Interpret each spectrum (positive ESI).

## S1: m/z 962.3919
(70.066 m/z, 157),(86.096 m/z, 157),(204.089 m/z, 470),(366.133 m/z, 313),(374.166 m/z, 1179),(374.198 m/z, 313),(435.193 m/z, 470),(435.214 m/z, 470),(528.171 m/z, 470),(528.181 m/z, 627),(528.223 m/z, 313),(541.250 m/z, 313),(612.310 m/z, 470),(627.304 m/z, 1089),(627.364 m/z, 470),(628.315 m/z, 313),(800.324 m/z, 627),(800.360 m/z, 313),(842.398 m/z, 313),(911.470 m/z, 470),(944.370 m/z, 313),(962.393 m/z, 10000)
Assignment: Small ions: 86.096 C5H12N+, 70.066 C4H8N+. No confident formula. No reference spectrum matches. Elutes at 8.1 min.

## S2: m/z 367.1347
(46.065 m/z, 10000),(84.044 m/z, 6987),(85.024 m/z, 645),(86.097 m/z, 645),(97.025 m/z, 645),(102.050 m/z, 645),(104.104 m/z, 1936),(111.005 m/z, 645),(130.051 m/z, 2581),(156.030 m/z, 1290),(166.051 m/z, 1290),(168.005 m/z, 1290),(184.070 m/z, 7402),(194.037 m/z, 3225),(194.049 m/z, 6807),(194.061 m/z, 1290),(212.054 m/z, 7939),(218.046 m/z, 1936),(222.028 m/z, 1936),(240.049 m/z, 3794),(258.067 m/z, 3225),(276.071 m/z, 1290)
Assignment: The ion at 184.070 would be the monomer if this is a proton-bound dimer. Precursor loses C3H9NO2 to 276.071. Small ions: 86.097 C5H12N+, 84.044 C4H6NO+, 46.065 C2H8N+. Often a marker: 84.044 (glutamate or glutamine fragment); isomers are possible. No confident formula. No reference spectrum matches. Elutes at 8.1 min.

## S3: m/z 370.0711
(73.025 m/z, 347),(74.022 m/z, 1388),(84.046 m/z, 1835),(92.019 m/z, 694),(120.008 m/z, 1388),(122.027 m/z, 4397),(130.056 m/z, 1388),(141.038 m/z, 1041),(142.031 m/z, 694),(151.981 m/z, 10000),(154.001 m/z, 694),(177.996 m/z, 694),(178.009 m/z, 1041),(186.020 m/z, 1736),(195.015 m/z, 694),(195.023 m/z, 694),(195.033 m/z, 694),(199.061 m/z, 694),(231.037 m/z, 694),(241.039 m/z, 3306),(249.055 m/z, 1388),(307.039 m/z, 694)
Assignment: Tentative composition C11H20N3O7S2+. A better scan would help confirm this. Estimated probability 0.84. Elutes at 8.0 min.
Fragment ions: 84.046 C4H6NO+; 122.027 C3H8NO2S+; 142.031 C6H8NOS+; 186.020 C7H8NO3S+ (loss of C4H12N2O4S); 195.033 C6H11O5S+ (loss of C5H9N3O2S); 249.055 C8H13N2O5S+ (loss of C3H7NO2S); 307.039 C10H15N2O5S2+ (loss of CH5NO2)

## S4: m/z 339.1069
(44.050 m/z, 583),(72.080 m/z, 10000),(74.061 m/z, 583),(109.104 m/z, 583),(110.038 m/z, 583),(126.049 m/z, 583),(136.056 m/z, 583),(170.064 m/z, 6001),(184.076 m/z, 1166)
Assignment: [2M+H]+ of C4H12NO4P, probably Demanyl phosphate, CN(C)CCOP(=O)(O)O. Likely class: Organic phosphoric acids and derivatives. This ion alone may not settle the call. Estimated probability 0.75. Elutes at 8.0 min.
Fragment ions: 44.050 C2H6N+; 72.080 C4H10N+ (piece *CCN(C)C)

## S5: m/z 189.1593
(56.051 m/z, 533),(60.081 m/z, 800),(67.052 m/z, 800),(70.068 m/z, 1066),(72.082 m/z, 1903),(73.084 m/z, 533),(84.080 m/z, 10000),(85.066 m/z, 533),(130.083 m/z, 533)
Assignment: Composition C9H21N2O2+; not identified further. Likely class: Carboxylic acids and derivatives. A better scan would help confirm this. Estimated probability 0.98. Elutes at 8.1 min.
Fragment ions: 56.051 C3H6N+ (loss of C6H15NO2); 60.081 C3H10N+ (loss of C6H11NO2); 72.082 C4H10N+ (loss of C5H11NO2); 84.080 C5H10N+ (loss of C4H11NO2)

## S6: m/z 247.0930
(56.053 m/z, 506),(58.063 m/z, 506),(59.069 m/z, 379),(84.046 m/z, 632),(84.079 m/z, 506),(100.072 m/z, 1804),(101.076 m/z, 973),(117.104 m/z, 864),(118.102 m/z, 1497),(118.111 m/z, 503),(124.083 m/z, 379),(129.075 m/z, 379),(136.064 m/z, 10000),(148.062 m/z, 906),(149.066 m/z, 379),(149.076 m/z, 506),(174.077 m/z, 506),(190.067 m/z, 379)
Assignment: Composition C10H11N6O2+; not identified further. A better scan would help confirm this. Estimated probability 0.93. Elutes at 8.0 min.
Ranked candidates for C10H10N6O2 [M+H]+: 0.07 Nc1ncnc2c1ncn2C1CCC(=O)NC1=O (in silico); 0.05 O=C1CCC(C(=O)Nc2ncnc3nc[nH]c23)N1 (in silico); 0.88 other
Fragment ions: 84.046 C4H6NO+ (loss of C6H5N5O); 148.062 C6H6N5+ (loss of C4H5NO2); 174.077 C8H8N5+ (loss of C2H3NO2)

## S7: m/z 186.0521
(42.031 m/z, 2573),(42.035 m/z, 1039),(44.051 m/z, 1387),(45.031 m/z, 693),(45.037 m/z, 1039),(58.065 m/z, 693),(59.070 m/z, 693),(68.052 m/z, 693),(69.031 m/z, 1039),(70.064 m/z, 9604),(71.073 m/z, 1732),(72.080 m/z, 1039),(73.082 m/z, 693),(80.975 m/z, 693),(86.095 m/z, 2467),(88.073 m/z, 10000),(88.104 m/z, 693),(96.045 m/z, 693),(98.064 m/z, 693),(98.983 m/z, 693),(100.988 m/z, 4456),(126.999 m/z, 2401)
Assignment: Composition C4H13NO5P+; not identified further. The spectrum may be mixed. Elutes at 8.0 min.

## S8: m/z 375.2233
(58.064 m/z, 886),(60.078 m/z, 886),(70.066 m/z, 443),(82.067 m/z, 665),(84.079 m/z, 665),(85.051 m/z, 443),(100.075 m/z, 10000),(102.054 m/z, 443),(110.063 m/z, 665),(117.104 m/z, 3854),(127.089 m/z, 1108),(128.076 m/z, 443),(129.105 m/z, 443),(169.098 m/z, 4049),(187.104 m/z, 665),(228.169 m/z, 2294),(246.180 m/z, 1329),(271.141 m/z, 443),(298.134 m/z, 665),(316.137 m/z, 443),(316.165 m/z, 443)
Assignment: Precursor loses C5H7NO3 to 246.180. Small ions: 58.064 C3H8N+. No confident formula. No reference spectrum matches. Elutes at 8.1 min.

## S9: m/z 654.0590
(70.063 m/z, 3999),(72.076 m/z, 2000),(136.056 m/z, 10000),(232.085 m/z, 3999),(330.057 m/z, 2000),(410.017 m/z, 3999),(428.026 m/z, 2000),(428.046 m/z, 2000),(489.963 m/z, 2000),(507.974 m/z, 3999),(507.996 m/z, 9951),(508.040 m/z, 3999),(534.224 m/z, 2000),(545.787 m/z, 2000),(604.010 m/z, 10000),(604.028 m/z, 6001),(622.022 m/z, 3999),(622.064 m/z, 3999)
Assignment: Composition C16H27N5O17P3+; not identified further. A better scan would help confirm this. The spectrum may be mixed. Elutes at 8.0 min.

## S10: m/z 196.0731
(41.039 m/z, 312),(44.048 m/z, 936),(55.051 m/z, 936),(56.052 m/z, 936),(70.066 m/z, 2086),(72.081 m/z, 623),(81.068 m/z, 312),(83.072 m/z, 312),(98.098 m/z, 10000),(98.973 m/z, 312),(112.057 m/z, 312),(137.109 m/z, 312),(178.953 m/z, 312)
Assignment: Tentative composition C6H15NO4P+. The call may need more than this one scan. Much of the strong signal is not assigned to this ion. Elutes at 8.0 min.

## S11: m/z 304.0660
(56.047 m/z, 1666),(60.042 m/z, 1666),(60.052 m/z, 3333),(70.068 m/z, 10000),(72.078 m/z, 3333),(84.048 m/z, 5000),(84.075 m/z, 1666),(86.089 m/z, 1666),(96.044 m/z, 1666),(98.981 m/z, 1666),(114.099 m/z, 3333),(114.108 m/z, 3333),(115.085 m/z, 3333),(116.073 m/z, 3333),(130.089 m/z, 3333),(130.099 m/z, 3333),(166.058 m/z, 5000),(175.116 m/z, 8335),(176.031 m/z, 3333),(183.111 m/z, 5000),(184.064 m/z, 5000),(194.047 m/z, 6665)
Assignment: Composition C11H14NO9+; not identified further. This ion alone may not settle the call. Much of the strong signal is not assigned to this ion. Elutes at 8.1 min.

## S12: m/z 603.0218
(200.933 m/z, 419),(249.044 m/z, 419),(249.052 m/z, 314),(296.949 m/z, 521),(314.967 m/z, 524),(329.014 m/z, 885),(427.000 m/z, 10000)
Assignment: [M+Na]+ of C15H22N2O18P2; a weak lead is Uridine 5'-diphosphoglucuronic acid, O=C(O)C1OC(OP(=O)(O)OP(=O)(O)OCC2OC(n3ccc(=O)[nH]c3=O)C(O)C2O)C(O)C(O)C1O or something close to it. This ion alone may not settle the call. Estimated probability 0.53. Elutes at 8.0 min.
Fragment ions: 200.933 C2H3O7P2+

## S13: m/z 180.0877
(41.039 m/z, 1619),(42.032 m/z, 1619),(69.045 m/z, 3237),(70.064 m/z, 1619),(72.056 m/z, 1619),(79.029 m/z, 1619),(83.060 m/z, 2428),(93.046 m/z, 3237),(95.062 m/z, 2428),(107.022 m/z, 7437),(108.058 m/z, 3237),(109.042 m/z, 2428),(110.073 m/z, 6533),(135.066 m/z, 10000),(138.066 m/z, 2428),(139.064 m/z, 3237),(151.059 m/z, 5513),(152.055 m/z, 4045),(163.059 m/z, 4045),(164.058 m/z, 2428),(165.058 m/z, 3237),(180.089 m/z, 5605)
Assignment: Composition C7H10N5O+; not identified further. Elutes at 8.1 min.

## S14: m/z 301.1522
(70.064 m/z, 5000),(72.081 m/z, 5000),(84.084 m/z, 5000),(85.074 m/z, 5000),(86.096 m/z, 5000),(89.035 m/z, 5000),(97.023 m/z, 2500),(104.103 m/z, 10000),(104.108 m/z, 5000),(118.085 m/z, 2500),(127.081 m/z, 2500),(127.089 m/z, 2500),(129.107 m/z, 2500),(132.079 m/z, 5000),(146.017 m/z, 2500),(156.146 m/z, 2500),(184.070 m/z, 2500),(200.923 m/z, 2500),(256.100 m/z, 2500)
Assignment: Tentative composition C12H21N4O5+. The call may need more than this one scan. Elutes at 8.0 min.

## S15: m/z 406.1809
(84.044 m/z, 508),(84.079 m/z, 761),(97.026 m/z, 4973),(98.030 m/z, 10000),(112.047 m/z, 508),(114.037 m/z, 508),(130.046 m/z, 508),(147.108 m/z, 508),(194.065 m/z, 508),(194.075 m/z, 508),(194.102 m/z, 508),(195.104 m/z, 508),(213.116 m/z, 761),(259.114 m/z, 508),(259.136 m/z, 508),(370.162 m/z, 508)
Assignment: Small ions: 84.079 C5H10N+, 84.044 C4H6NO+. No confident formula. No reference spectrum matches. Elutes at 8.0 min.

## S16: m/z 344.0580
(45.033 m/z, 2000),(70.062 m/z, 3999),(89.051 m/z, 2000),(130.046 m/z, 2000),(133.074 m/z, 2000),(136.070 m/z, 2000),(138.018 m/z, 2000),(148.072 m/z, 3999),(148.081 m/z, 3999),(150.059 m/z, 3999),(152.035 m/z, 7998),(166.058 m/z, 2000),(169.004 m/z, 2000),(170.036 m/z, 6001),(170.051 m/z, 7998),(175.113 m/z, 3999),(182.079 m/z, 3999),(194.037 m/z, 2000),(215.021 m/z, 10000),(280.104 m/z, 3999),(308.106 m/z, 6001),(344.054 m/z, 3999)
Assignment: Composition C11H15NNaO10+; not identified further. This ion alone may not settle the call. Much of the strong signal is not assigned to this ion. Elutes at 8.1 min.

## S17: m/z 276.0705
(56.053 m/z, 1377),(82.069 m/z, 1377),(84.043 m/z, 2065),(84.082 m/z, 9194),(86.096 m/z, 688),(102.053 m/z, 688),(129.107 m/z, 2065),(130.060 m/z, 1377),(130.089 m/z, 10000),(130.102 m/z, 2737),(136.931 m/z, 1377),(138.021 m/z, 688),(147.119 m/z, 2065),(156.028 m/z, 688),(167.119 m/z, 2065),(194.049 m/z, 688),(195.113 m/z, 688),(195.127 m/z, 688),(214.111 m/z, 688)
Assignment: Tentative composition C10H14NO8+. This ion alone may not settle the call. Much of the strong signal is not assigned to this ion. The spectrum may be mixed. Elutes at 8.1 min.

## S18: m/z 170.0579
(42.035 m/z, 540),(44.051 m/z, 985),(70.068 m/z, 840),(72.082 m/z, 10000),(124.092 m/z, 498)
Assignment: Precursor loses H3PO4 to 72.082. Small ions: 72.082 C4H10N+, 42.035 C2H4N+. Candidate ion formulas, none certain: C4H13NO4P+, score 0.17. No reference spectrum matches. Elutes at 8.0 min.

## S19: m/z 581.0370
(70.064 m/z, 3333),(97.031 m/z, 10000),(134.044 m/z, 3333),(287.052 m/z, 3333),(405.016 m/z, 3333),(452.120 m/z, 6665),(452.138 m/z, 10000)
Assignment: Tentative composition C15H23N2O18P2+. Elutes at 8.0 min.

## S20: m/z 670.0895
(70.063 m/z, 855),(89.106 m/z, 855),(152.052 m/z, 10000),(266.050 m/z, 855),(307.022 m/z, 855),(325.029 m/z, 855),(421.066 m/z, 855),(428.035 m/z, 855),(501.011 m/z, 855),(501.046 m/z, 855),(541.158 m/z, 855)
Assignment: Ion C19H26N7O16P2+, likely [M+H]+ of C19H25N7O16P2; structure open. Estimated probability 0.72. The spectrum may be mixed. Elutes at 8.0 min.
Ranked candidates for C19H25N7O16P2 [M+H]+: 0.39 Nc1nc2c(ncn2C2OC(CO)C(OP(=O)(O)OCC3OC(n4ccc(=O)[nH]c4=O)C(O)C3OP(=O)(O)O)C2O)c(=O)[nH]1; 0.06 Nc1nc2c(ncn2C2OC(COP(=O)(O)O)C(OP(=O)(O)OCC3OC(n4ccc(=O)[nH]c4=O)C(O)C3O)C2O)c(=O)[nH]1; 0.04 Nc1nc2c(ncn2C2OC(COP(=O)(O)OP(=O)(O)OCC3OC(n4ccc(=O)[nH]c4=O)C(O)C3O)C(O)C2O)c(=O)[nH]1; 0.51 other
Fragment ions: 89.106 C4H13N2+

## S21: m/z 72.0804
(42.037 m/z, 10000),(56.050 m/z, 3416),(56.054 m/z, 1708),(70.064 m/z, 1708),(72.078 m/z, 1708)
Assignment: Tentative composition C4H10N+. A better scan would help confirm this. Much of the strong signal is not assigned to this ion. Elutes at 8.1 min.

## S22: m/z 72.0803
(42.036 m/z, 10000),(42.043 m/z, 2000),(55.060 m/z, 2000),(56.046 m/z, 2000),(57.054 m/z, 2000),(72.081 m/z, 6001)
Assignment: Tentative composition C4H10N+. A better scan would help confirm this. Much of the strong signal is not assigned to this ion. Elutes at 8.0 min.

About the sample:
Organism: Homo sapiens
Instrument: ABI Sciex 6600 TripleTOF
Genotype: wild type
Material: Cultured cells
Strain: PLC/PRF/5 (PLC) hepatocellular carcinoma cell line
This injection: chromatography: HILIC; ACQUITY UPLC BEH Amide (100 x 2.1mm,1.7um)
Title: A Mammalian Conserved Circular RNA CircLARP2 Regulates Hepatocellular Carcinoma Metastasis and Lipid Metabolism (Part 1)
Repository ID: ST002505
